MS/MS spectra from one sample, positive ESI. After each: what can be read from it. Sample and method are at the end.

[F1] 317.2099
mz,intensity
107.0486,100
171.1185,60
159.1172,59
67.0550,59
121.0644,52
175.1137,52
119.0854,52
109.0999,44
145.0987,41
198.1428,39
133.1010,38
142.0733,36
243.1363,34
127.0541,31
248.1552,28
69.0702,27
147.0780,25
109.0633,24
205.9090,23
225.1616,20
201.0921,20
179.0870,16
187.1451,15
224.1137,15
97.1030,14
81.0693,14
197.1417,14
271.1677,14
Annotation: Composition C20H29O3+; not identified further. RT 1252 s.

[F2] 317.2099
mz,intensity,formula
95.0842,100,
83.0488,85,C5H7O+
81.0694,84,C6H9+
189.1278,69,C13H17O+
119.0828,61,
57.0709,58,C4H9+
123.0414,57,
91.0548,54,C7H7+
143.0827,45,
146.0728,42,C10H10O+•
79.0527,42,
111.0809,38,C7H11O+
165.0675,38,
147.1176,38,C11H15+
161.0958,37,C11H13O+
229.1575,36,
234.1410,28,C18H18+•
199.1139,26,
131.0854,24,C10H11+
187.1103,23,
144.0929,23,C11H12+•
57.0341,21,C3H5O+
135.0414,20,
142.0724,19,
243.1729,18,
77.0384,17,C6H5+
159.1113,16,
105.0700,15,C8H9+
Annotation: Composition C20H29O3+; not identified further. RT 1290 s.

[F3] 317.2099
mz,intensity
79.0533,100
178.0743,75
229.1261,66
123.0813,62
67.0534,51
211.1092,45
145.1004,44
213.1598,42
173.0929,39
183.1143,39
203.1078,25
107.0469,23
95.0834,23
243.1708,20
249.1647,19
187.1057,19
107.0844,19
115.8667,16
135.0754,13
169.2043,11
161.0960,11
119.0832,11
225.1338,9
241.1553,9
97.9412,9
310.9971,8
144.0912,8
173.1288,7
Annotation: Composition C20H29O3+; not identified further. Much of the strong signal is not assigned to this ion. RT 1257 s.

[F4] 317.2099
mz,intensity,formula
71.0489,100,C4H7O+
107.0855,80,C8H11+
69.0699,57,C5H9+
83.0492,55,C5H7O+
107.0481,53,
181.1021,42,
183.1158,40,
211.1456,39,
147.1145,32,
79.0536,29,C6H7+
180.9174,29,
81.0693,26,C6H9+
135.1166,22,C10H15+
189.0889,21,
238.1688,13,
77.0396,10,
201.1123,10,
183.9214,8,
223.1387,6,
71.0798,5,
176.1989,5,
107.1280,4,
71.0912,4,
83.1037,3,
Annotation: Tentative composition C20H29O3+. RT 1258 s.

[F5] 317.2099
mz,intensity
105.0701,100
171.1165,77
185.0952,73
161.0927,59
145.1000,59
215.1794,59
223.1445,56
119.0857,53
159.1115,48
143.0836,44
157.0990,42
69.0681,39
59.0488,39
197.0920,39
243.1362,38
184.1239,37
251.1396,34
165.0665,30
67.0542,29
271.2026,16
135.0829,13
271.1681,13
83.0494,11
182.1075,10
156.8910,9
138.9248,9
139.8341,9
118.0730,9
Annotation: Composition C20H29O3+; not identified further. RT 1269 s.

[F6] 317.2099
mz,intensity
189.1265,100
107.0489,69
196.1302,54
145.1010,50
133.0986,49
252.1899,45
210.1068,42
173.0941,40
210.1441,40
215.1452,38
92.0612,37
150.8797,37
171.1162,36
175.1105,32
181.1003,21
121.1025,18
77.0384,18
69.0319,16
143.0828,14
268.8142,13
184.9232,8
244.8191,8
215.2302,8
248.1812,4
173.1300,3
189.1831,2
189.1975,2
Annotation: Likely formula C20H28O3 ([M+H]+, ion C20H29O3+). RT 1259 s.

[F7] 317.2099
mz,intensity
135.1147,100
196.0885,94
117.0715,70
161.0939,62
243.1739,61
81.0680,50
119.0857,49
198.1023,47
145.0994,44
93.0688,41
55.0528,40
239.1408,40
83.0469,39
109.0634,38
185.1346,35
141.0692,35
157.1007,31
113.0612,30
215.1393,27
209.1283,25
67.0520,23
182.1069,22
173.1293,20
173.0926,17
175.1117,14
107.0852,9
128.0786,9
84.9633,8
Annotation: Composition C20H29O3+; not identified further. Much of the strong signal is not assigned to this ion. RT 1245 s.

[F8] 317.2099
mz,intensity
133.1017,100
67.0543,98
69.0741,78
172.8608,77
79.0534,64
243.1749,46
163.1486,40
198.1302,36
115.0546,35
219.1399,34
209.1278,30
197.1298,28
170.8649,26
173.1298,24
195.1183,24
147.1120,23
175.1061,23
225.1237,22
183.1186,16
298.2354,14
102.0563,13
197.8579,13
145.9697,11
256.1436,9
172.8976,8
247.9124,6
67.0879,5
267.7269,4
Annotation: Composition C20H29O3+; not identified further. Much of the strong signal is not assigned to this ion. RT 1248 s.

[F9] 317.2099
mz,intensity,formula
79.0546,100,C6H7+
105.0692,77,C8H9+
69.0697,52,C5H9+
175.1098,52,
119.0859,43,C9H11+
95.0846,40,C7H11+
307.8586,31,
83.0858,30,C6H11+
107.0840,27,
241.1581,26,C17H21O+ loss of C3H8O2
238.1368,24,
215.1445,19,
108.0253,18,
237.1205,18,
255.1740,17,C18H23O+ loss of C2H6O2
197.0904,16,
181.0970,14,
121.0986,14,
173.1306,14,
213.1309,13,
79.0769,12,
196.1237,9,
231.8992,8,
287.2754,6,
135.8590,5,
79.1031,5,
76.9493,4,
241.1962,3,
Annotation: Likely formula C20H28O3 ([M+H]+, ion C20H29O3+). RT 1267 s.

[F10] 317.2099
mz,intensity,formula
93.0695,100,C7H9+
135.1170,91,C10H15+
77.0390,90,C6H5+
119.0860,73,C9H11+
226.1349,69,C16H18O+•
107.0853,64,C8H11+
121.0643,61,C8H9O+
161.0961,55,C11H13O+
81.0702,51,C6H9+
216.1112,50,
193.1571,47,
105.0689,47,
208.1206,45,
209.1261,44,
91.0546,38,C7H7+
201.1119,38,
200.1173,31,
164.8727,31,
239.1723,24,
156.0911,23,
181.1014,23,
133.1006,18,C10H13+
166.0506,15,
134.1103,13,
183.0811,11,
296.7966,11,
145.1051,10,
93.0938,9,
Annotation: Likely formula C20H28O3 ([M+H]+, ion C20H29O3+). RT 1278 s.
Candidates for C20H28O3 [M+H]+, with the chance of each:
  Petasin, C=C(C)C1CC2(C)C(=CC1=O)CCC(OC(=O)C(C)=CC)C2C, p=0.18
  CC12C(CO)=CC(=O)C=C1CCC1C2CCC2(C)C(O)CCC12, p=0.07
  Isopetasin, CC=C(C)C(=O)OC1CCC2=CC(=O)C(=C(C)C)CC2(C)C1C, p=0.03
  other, p=0.72

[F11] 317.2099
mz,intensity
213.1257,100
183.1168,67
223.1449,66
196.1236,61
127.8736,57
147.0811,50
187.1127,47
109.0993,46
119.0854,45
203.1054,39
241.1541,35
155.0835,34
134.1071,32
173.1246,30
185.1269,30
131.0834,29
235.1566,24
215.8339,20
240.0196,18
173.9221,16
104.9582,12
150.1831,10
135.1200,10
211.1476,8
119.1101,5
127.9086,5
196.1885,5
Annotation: Composition C20H29O3+; not identified further. Much of the strong signal is not assigned to this ion. RT 1235 s.

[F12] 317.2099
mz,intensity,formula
107.0861,100,C8H11+
170.8686,99,
55.0546,86,C4H7+
95.0852,68,C7H11+
83.0475,48,
105.0702,42,C8H9+
145.1020,40,C11H13+
137.0921,40,
281.1892,38,C20H25O+ loss of 2 H2O
197.1320,36,C15H17+
175.1094,35,
69.0702,32,C5H9+
151.0752,31,C9H11O2+
181.1005,30,
93.0700,30,C7H9+
157.0953,30,
173.0938,28,
185.1344,27,
109.0632,26,
184.0866,25,
199.1087,24,
271.2071,23,
191.1416,23,
223.1513,20,
57.0693,20,C4H9+
159.0803,18,C11H11O+
250.2419,18,
201.1275,15,C14H17O+
Annotation: Likely formula C20H28O3 ([M+H]+, ion C20H29O3+). Class: Prenol lipids. RT 1237 s.
Candidates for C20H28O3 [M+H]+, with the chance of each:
  Petasin, C=C(C)C1CC2(C)C(=CC1=O)CCC(OC(=O)C(C)=CC)C2C, p=0.46
  C=CCC1CC2(C)C(=CC1=O)CCC(OC(=O)C(C)=CC)C2C, p=0.04
  other, p=0.50

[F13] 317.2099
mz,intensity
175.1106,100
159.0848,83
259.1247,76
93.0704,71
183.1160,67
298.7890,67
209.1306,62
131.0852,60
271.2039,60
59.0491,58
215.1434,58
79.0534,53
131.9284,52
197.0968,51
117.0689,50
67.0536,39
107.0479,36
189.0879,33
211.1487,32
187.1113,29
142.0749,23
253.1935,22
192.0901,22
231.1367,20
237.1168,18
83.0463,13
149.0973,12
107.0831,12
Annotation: Likely formula C20H28O3 ([M+H]+, ion C20H29O3+). RT 1284 s.

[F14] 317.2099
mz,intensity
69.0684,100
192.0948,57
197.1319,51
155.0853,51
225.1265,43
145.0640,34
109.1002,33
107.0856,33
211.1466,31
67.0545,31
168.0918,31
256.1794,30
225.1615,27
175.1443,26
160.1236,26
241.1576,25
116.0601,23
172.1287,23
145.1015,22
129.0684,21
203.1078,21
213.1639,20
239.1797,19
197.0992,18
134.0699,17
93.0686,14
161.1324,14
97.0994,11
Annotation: Tentative composition C20H29O3+. RT 1245 s.

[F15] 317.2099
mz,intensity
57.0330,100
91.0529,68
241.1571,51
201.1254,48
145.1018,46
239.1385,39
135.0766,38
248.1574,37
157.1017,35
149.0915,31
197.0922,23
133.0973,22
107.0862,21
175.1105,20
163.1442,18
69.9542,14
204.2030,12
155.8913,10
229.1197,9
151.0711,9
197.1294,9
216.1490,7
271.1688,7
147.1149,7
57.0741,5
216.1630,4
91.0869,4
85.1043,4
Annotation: By mass alone: 157.1017 C12H13+, 145.1018 C11H13+, 107.0862 C8H11+, 57.0330 C3H5O+. No confident formula. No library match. RT 1268 s.

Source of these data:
Organism or sample type: Sandwithia guyanensis
Acquired on: 6520 Quadrupole Time-of-Flight LC/MS
Preparation in this study: Bark extract fractionated chromatographically; fractions analysed by LC-MS/MS in positive mode on an Agilent 6520 QTOF.
Material: bark
Fraction: F14
Title: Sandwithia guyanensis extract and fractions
